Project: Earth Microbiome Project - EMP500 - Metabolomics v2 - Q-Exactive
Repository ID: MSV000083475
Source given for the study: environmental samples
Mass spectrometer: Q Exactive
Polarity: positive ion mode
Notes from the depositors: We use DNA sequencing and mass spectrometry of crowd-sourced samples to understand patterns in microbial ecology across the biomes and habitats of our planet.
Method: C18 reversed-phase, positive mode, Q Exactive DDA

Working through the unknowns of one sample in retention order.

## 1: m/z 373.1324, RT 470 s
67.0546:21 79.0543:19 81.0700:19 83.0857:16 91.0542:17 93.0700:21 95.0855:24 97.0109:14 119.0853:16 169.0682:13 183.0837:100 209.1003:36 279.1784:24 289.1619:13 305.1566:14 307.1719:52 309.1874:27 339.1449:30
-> Losses from the precursor: H2S to 339.1449. By mass alone: 119.0853 C9H11+, 95.0855 C7H11+, 93.0700 C7H9+, 91.0542 C7H7+, 83.0857 C6H11+, 81.0700 C6H9+, 79.0543 C6H7+, 67.0546 C5H7+. Possible markers: 91.0542 (benzyl or tropylium). Formula: undetermined. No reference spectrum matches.

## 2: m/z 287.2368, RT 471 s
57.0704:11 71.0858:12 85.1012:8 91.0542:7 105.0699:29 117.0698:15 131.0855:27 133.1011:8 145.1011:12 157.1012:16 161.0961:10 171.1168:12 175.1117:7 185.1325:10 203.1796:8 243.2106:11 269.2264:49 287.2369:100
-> Likely formula C20H32O2 ([M+H-H2O]+, ion C20H31O+). Estimated probability 0.86.
Fragment ions: 57.0704 C4H9+; 71.0858 C5H11+; 85.1012 C6H13+; 91.0542 C7H7+; 105.0699 C8H9+; 117.0698 C9H9+; 131.0855 C10H11+; 133.1011 C10H13+; 145.1011 C11H13+; 157.1012 C12H13+; 161.0961 C11H13O+; 171.1168 C13H15+; 175.1117 C12H15O+; 185.1325 C14H17+; 203.1796 C15H23+ loss of C5H8O; 243.2106 C18H27+ loss of C2H4O; 269.2264 C20H29+ loss of H2O; 287.2369 precursor

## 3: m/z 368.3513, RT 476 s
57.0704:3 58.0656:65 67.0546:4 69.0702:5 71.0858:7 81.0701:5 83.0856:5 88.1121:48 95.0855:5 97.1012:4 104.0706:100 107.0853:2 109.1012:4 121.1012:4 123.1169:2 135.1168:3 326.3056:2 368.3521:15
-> Tentative composition C23H46NO2+. Estimated probability 0.80.
Fragment ions: 58.0656 C3H8N+; 69.0702 C5H9+; 71.0858 C5H11+; 81.0701 C6H9+; 83.0856 C6H11+; 88.1121 C5H14N+; 95.0855 C7H11+; 104.0706 C4H10NO2+; 121.1012 C9H13+; 368.3521 precursor
